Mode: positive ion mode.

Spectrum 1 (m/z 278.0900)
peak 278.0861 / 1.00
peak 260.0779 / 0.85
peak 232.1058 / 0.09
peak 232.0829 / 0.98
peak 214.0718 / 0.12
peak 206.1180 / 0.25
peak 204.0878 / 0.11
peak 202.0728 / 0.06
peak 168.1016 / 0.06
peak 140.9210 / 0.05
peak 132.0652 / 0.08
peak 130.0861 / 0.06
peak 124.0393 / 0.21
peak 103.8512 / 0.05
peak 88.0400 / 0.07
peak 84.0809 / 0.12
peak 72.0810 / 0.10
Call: By mass alone: 132.0652 C5H10NO3+, 130.0861 C6H12NO2+, 124.0393 C6H6NO2+, 88.0400 C3H6NO2+, 84.0809 C5H10N+, 72.0810 C4H10N+. Observed at 27 s.

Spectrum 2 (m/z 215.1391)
peak 215.1390 / 1.00 (C10H19N2O3+ (precursor))
peak 204.9337 / 0.01
peak 197.0917 / 0.06
peak 194.9465 / 0.01
peak 179.0811 / 0.07
peak 176.9377 / 0.02
peak 169.1336 / 0.22 (C9H17N2O+ (CH2O2 lost))
peak 169.0979 / 0.01 (C8H13N2O2+ (C2H6O lost))
peak 166.8715 / 0.01
peak 161.0709 / 0.01
peak 158.9276 / 0.02
peak 157.0499 / 0.01
peak 156.1022 / 0.01 (C8H14NO2+ (C2H5NO lost))
peak 155.0820 / 0.02 (C7H11N2O2+ (C3H8O lost))
peak 151.0862 / 0.04 (C8H11N2O+ (C2H8O2 lost))
peak 137.0709 / 0.02 (C7H9N2O+ (C3H10O2 lost))
peak 133.0754 / 0.01 (C8H9N2+ (C2H10O3 lost))
peak 130.0861 / 0.01
peak 125.0707 / 0.01 (C6H9N2O+ (C4H10O2 lost))
peak 112.0763 / 0.01 (C6H10NO+)
peak 86.0963 / 0.01 (C5H12N+)
peak 86.0600 / 0.01 (C4H8NO+)
peak 84.9599 / 0.05
peak 84.0808 / 0.06 (C5H10N+)
peak 82.0651 / 0.01 (C5H8N+)
peak 72.0810 / 0.17 (C4H10N+)
peak 70.0655 / 0.16 (C4H8N+)
peak 58.0656 / 0.01 (C3H8N+)
Call: Ion C10H19N2O3+, likely [M+H]+ of C10H18N2O3; structure open. Likely class: Carboxylic acids and derivatives. This scan alone may not settle the call. (p = 0.72). Observed at 22 s.
Candidates for C10H18N2O3 [M+H]+, with the chance of each: H-Pro-Val-OH, CC(C)C(NC(=O)C1CCCN1)C(=O)O 39%; something else 61%

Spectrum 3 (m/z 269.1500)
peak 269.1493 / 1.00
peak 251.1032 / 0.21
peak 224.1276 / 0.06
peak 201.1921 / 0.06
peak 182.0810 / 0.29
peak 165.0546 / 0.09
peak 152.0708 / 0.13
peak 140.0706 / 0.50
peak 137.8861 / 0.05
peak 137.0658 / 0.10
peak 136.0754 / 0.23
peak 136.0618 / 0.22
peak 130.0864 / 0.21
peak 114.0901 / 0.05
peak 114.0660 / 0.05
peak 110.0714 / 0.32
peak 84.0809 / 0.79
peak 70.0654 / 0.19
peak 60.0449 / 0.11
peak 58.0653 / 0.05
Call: By mass alone: 152.0708 C8H10NO2+, 140.0706 C7H10NO2+, 136.0754 C8H10NO+, 136.0618 C5H6N5+, 130.0864 C6H12NO2+, 110.0714 C5H8N3+, 84.0809 C5H10N+, 70.0654 C4H8N+, 60.0449 C2H6NO+, 58.0653 C3H8N+. Possible markers: 136.0754 (tyrosine immonium), 136.0618 (protonated adenine), 110.0714 (histidine immonium). Observed at 25 s.

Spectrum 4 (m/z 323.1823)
peak 305.1115 / 0.13
peak 287.7903 / 0.02
peak 272.0383 / 0.01
peak 264.1339 / 0.23 (C13H18N3O3+ (CH5N3 lost))
peak 238.1547 / 0.05 (C12H20N3O2+ (C2H3N3O lost))
peak 219.0771 / 0.03
peak 202.0654 / 0.02
peak 194.1182 / 0.02
peak 186.1651 / 0.01
peak 140.8643 / 0.01
peak 130.0858 / 0.03
peak 127.0866 / 0.47 (C6H11N2O+)
peak 101.1072 / 0.02
peak 84.0810 / 0.12 (C5H10N+)
peak 72.0812 / 0.03
peak 70.0657 / 0.02
peak 60.0561 / 1.00
peak 58.0656 / 0.12 (C3H8N+)
Call: Ion formula probably C14H23N6O3+. (p = 0.58). Observed at 23 s.

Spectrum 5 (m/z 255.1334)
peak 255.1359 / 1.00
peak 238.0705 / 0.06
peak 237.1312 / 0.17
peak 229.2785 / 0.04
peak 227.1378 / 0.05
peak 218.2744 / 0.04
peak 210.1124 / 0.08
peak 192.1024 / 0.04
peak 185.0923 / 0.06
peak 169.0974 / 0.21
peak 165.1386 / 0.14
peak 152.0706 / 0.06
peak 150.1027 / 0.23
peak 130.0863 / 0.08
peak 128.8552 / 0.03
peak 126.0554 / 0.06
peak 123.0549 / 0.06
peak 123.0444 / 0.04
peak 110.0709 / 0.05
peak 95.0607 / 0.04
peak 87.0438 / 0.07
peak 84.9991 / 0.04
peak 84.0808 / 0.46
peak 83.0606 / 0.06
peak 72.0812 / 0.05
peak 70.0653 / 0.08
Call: Losses from the precursor: CO to 227.1378, CH3NO to 210.1124. By mass alone: 169.0974 C8H13N2O2+, 165.1386 C10H17N2+, 152.0706 C8H10NO2+, 150.1027 C8H12N3+, 130.0863 C6H12NO2+, 126.0554 C6H8NO2+, 123.0444 C7H7O2+, 110.0709 C5H8N3+, 95.0607 C5H7N2+, 87.0438 C4H7O2+, 84.0808 C5H10N+, 83.0606 C4H7N2+, 72.0812 C4H10N+, 70.0653 C4H8N+. Possible markers: 84.0808 (lysine or pipecolate immonium), 70.0653 (proline immonium). Observed at 27 s.

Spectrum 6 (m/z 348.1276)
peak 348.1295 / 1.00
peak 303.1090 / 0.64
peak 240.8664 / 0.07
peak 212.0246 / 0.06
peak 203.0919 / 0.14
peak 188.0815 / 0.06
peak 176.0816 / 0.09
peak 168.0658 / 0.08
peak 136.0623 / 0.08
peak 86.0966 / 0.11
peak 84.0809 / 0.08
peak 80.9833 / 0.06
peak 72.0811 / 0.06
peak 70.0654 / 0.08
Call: Losses from the precursor: C6H12O6 to 168.0658. By mass alone: 168.0658 C8H10NO3+, 86.0966 C5H12N+, 84.0809 C5H10N+, 72.0811 C4H10N+, 70.0654 C4H8N+. Possible markers: 86.0966 (leucine or isoleucine immonium). Observed at 25 s.

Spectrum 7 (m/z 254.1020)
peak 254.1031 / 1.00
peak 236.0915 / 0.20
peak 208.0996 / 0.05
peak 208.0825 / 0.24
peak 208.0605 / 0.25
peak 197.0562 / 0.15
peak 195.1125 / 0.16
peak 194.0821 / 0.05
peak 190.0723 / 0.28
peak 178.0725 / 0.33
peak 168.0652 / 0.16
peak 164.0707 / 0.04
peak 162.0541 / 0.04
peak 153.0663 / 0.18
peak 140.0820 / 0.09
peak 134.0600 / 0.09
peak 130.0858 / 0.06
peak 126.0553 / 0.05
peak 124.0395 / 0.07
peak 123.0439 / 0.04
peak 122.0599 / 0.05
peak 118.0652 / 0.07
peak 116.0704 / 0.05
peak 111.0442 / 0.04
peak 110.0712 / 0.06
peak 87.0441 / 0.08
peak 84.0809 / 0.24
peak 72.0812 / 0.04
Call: Composition C12H16NO5+; not identified further. This scan alone may not settle the call. Observed at 23 s.

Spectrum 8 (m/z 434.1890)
peak 434.1890 / 1.00 (C17H32N5O4S2+ (precursor))
peak 416.1786 / 0.08 (C17H30N5O3S2+ (H2O lost))
peak 392.1800 / 0.04
peak 375.1514 / 0.02 (C15H27N4O3S2+ (C2H5NO lost))
peak 374.1695 / 0.04
peak 323.1569 / 0.13 (C12H27N4O2S2+)
peak 306.1302 / 0.06 (C12H24N3O2S2+)
peak 304.1146 / 0.04 (C12H22N3O2S2+)
peak 272.1421 / 0.05 (C12H22N3O2S+)
peak 266.0991 / 0.03 (C9H20N3O2S2+)
peak 257.1970 / 0.05 (C12H25N4O2+)
peak 240.1707 / 0.04 (C12H22N3O2+)
peak 235.0573 / 0.04
peak 201.0692 / 0.27
peak 183.1129 / 0.05 (C9H15N2O2+)
peak 169.0972 / 0.45 (C8H13N2O2+)
peak 159.0586 / 0.05 (C6H11N2OS+)
peak 151.0865 / 0.04 (C8H11N2O+)
peak 129.1386 / 0.03 (C7H17N2+)
peak 127.0866 / 0.17 (C6H11N2O+)
peak 112.1120 / 0.05 (C7H14N+)
peak 112.0393 / 0.05 (C5H6NO2+)
peak 110.0962 / 0.03 (C7H12N+)
peak 84.0809 / 0.03 (C5H10N+)
peak 75.0919 / 0.02 (C3H11N2+)
peak 72.0811 / 0.19 (C4H10N+)
peak 70.0654 / 0.07 (C4H8N+)
peak 58.0656 / 0.02 (C3H8N+)
Call: Ion C17H32N5O4S2+, likely [M+H]+ of C17H31N5O4S2; structure open. Likely class: Carboxylic acids and derivatives. (p = 0.87). Observed at 23 s.

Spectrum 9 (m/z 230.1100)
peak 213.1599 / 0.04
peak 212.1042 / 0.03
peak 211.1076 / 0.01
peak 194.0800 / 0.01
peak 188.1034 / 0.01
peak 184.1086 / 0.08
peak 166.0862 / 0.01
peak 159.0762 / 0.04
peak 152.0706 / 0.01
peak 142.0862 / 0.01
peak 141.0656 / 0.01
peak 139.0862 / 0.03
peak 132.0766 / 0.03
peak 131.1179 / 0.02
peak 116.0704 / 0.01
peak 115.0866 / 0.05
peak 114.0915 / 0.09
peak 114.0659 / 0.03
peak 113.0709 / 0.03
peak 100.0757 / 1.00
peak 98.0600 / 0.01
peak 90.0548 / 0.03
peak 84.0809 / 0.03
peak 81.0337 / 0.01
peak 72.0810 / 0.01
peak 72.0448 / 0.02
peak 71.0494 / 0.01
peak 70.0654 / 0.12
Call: By mass alone: 100.0757 C5H10NO+, 70.0654 C4H8N+. Observed at 24 s.

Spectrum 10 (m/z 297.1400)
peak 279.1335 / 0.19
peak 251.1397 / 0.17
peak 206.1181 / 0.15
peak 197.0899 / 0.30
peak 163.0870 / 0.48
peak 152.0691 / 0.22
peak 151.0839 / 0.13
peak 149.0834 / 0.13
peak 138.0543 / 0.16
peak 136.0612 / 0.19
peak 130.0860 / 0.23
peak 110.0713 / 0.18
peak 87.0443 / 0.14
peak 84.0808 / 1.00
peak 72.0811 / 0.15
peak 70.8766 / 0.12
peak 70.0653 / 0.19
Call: By mass alone: 130.0860 C6H12NO2+, 110.0713 C5H8N3+, 87.0443 C4H7O2+, 84.0808 C5H10N+, 72.0811 C4H10N+, 70.0653 C4H8N+. Possible markers: 110.0713 (histidine immonium), 84.0808 (lysine or pipecolate immonium), 70.0653 (proline immonium). Observed at 26 s.

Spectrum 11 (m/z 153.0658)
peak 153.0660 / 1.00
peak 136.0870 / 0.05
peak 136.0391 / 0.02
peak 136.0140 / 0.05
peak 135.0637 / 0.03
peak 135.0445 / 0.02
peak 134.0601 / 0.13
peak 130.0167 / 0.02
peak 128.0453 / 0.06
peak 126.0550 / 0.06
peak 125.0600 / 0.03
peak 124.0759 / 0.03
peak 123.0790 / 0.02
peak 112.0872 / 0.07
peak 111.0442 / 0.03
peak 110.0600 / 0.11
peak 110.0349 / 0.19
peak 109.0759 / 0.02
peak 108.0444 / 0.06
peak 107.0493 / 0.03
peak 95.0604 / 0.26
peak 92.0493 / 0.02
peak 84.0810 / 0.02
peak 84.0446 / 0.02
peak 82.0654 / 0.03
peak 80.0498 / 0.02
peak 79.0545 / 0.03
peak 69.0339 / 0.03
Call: [M+H]+ of C7H8N2O2; best candidate, uncertain: N1-Methyl-2-pyridone-5-carboxamide, Cn1cc(C(N)=O)ccc1=O. Observed at 23 s.

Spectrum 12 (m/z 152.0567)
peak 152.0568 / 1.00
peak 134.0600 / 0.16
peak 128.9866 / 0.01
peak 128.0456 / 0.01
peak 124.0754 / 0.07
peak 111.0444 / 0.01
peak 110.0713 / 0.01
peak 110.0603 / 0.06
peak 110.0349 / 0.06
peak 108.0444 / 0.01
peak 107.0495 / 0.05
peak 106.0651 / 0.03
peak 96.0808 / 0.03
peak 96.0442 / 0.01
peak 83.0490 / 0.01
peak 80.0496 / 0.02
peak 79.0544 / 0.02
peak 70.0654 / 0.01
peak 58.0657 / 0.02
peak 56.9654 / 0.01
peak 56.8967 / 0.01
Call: Composition C5H6N5O+; not identified further. Observed at 26 s.

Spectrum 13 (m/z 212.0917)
peak 212.0918 / 1.00 (C10H14NO4+ (precursor))
peak 195.1127 / 0.51
peak 194.0798 / 0.45
peak 193.0977 / 0.04
peak 184.0432 / 0.03
peak 176.0711 / 0.05 (C10H10NO2+ (2 H2O lost))
peak 168.0658 / 0.06 (C8H10NO3+ (C2H4O lost))
peak 167.1178 / 0.06
peak 166.0979 / 0.28
peak 166.0861 / 0.06 (C9H12NO2+ (CH2O2 lost))
peak 152.0705 / 0.14 (C8H10NO2+ (C2H4O2 lost))
peak 138.0557 / 0.04 (C7H8NO2+ (C3H6O2 lost))
peak 127.0868 / 0.03
peak 126.0551 / 0.50 (C6H8NO2+ (C4H6O2 lost))
peak 125.0711 / 0.07
peak 110.0713 / 0.05
peak 109.0759 / 0.05
peak 108.0444 / 0.21 (C6H6NO+)
peak 98.0602 / 0.06 (C5H8NO+)
peak 96.0440 / 0.03 (C5H6NO+)
peak 95.0607 / 0.06
peak 87.0442 / 0.39 (C4H7O2+)
peak 86.0601 / 0.05 (C4H8NO+)
peak 84.0807 / 0.07 (C5H10N+)
peak 83.0606 / 0.03
peak 81.0339 / 0.04 (C5H5O+)
peak 70.0654 / 0.16 (C4H8N+)
Call: Ion C10H14NO4+, likely [M+H]+ of C10H13NO4; structure open. (p = 0.78). Observed at 24 s.
Candidates for C10H13NO4 [M+H]+, with the chance of each: 4-[2-formyl-5-(hydroxymethyl)pyrrol-1-yl]butanoic acid, O=Cc1ccc(CO)n1CCCC(=O)O 14%; something else 86%

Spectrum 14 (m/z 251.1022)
peak 241.0354 / 0.02
peak 236.1281 / 1.00
peak 235.1066 / 0.02
peak 207.0766 / 0.03
peak 195.8626 / 0.01
peak 182.0808 / 0.03
peak 178.0724 / 0.02
peak 167.0817 / 0.08 (C8H11N2O2+ (C4H4O2 lost))
peak 165.0548 / 0.41 (C9H9O3+ (C3H6N2O lost))
peak 164.0707 / 0.02
peak 161.0712 / 0.03
peak 136.0755 / 0.02
peak 123.0440 / 0.36 (C7H7O2+)
peak 120.0806 / 0.06 (C8H10N+)
peak 118.0651 / 0.02
peak 91.9129 / 0.02
peak 89.1075 / 0.02
peak 87.0444 / 0.03
peak 84.0811 / 0.02
peak 72.0810 / 0.57 (C4H10N+)
peak 70.0656 / 0.02
Call: Ion formula probably C12H15N2O4+. This ion alone may not settle the call. (p = 0.71). Observed at 28 s.

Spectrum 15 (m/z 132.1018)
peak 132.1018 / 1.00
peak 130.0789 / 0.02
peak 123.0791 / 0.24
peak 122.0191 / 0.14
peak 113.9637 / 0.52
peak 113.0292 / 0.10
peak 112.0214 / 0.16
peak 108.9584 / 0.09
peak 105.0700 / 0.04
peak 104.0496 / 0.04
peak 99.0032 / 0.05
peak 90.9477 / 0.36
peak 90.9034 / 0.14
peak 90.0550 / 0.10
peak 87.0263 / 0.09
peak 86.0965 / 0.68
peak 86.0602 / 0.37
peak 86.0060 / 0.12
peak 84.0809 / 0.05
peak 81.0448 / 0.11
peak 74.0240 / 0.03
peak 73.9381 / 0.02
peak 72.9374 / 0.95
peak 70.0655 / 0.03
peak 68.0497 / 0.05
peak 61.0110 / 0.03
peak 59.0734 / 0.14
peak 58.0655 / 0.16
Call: Tentatively Leucine, CC(C)CC(N)C(=O)O or a related isomer (C6H13NO2, [M+H]+). Much of the strong signal is not assigned to this ion. Observed at 25 s.

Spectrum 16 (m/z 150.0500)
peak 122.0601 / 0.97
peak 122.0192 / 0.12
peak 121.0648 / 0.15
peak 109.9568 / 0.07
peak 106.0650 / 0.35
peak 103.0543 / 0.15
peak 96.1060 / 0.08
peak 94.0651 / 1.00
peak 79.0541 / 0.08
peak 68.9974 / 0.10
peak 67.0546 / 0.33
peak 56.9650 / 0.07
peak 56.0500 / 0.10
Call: Losses from the precursor: C2H4 to 122.0192. By mass alone: 103.0543 C8H7+, 79.0541 C6H7+. Observed at 27 s.

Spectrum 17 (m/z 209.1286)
peak 209.1282 / 1.00 (C11H17N2O2+ (precursor))
peak 177.0547 / 0.08
peak 166.0863 / 0.05 (C9H12NO2+ (C2H5N lost))
peak 165.0661 / 0.04 (C8H9N2O2+ (C3H8 lost))
peak 164.0822 / 0.04
peak 163.0868 / 0.04 (C9H11N2O+ (C2H6O lost))
peak 150.0550 / 0.06 (C8H8NO2+ (C3H9N lost))
peak 149.0600 / 0.05 (C9H9O2+ (C2H8N2 lost))
peak 137.1074 / 0.16 (C8H13N2+ (C3H4O2 lost))
peak 137.0463 / 0.06
peak 125.0712 / 0.08 (C6H9N2O+ (C5H8O lost))
peak 123.0915 / 0.54 (C7H11N2+ (C4H6O2 lost))
peak 123.0553 / 0.06 (C6H7N2O+ (C5H10O lost))
peak 121.0647 / 0.07 (C8H9O+ (C3H8N2O lost))
peak 87.0441 / 0.77 (C4H7O2+)
peak 84.9526 / 0.03
peak 84.0810 / 0.07 (C5H10N+)
peak 70.0655 / 0.08 (C4H8N+)
peak 55.9243 / 0.02
Call: Ion formula probably C11H17N2O2+. (p = 0.59). Observed at 25 s.

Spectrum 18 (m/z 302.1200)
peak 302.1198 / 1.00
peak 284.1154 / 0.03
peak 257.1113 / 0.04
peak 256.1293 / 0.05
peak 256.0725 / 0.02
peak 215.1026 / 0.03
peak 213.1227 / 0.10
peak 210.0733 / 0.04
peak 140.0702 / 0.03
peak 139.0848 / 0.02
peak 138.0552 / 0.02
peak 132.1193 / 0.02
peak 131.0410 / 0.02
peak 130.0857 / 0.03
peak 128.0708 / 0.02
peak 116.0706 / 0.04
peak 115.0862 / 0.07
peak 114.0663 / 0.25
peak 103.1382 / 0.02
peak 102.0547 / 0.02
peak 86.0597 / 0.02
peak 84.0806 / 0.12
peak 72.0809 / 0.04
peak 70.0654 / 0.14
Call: Ion formula probably C11H21NNaO7+. This ion alone may not settle the call. Observed at 22 s.

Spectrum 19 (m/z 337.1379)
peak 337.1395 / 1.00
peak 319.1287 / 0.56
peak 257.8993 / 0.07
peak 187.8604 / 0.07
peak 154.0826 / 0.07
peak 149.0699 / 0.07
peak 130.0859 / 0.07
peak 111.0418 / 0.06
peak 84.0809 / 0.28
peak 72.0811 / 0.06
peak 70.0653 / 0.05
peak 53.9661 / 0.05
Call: Losses from the precursor: H2O to 319.1287. By mass alone: 84.0809 C5H10N+, 72.0811 C4H10N+, 70.0653 C4H8N+. Possible markers: 84.0809 (lysine or pipecolate immonium). Observed at 26 s.

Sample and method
Organism or sample type: Mus musculus
Mass spectrometer: Q Exactive
Material: feces
Method: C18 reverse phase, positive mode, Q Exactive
Treatment: vehicle (borate-buffered saline)
Latitude and longitude as deposited: 40.10 N, 107.25 W
Social defeat: SHC
Setting: chronic disruption of rhythms
Strain: C57BL/6N
Time: day -1
Study: ONR Primary - Stool
Accession: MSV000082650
